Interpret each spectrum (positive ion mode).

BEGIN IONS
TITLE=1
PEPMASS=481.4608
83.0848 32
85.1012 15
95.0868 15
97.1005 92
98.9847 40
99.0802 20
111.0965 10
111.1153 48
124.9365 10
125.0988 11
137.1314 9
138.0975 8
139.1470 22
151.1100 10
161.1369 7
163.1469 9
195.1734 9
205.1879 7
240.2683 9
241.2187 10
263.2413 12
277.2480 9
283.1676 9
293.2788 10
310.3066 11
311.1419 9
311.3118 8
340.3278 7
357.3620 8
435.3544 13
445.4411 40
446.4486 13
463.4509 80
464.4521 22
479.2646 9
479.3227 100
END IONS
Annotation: Losses from the precursor: H2O to 463.4509. Low-mass fragments fit 99.0802 C6H11O+, 97.1005 C7H13+, 85.1012 C6H13+, 83.0848 C6H11+. Retention 9.5 min.

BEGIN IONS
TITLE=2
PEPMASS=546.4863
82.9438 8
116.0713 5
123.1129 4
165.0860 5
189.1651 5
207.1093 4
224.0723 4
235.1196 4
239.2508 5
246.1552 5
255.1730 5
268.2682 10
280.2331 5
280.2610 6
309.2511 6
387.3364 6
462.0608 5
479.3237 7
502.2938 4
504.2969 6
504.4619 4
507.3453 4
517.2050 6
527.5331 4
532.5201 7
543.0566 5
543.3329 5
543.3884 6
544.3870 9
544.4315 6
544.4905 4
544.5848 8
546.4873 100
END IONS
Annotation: The ion is C33H65NNaO3+. This ion alone may not settle the call. Retention 9.7 min.

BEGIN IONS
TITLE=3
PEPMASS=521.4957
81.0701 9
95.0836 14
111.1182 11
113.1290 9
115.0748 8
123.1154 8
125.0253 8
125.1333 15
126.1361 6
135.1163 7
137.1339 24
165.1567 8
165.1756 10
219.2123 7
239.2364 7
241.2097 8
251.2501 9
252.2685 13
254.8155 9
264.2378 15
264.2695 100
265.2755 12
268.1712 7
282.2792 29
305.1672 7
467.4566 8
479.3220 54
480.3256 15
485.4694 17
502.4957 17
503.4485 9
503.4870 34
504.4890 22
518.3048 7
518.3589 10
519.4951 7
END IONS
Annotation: Ion formula probably C34H65O3+. This ion alone may not settle the call. Much of the strong signal is not assigned to this ion. Retention 9.9 min.

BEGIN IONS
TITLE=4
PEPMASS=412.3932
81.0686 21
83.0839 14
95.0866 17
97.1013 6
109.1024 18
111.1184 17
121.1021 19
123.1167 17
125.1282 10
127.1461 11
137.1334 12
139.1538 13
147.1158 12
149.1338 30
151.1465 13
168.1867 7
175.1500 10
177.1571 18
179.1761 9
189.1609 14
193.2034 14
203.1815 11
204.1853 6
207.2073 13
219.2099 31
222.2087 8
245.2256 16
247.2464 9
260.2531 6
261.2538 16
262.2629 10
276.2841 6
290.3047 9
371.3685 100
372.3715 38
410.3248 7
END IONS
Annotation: Low-mass fragments fit 123.1167 C9H15+, 97.1013 C7H13+. Retention 10.1 min.

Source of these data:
Organism or sample type: Homo sapiens
Acquired on: maXis impact HD
Material: stool (fecal swab)
Extract: 90% ethanol-water
Method: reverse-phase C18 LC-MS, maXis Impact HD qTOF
Dataset: American Gut Phase 1 - Metabolomics
Accession: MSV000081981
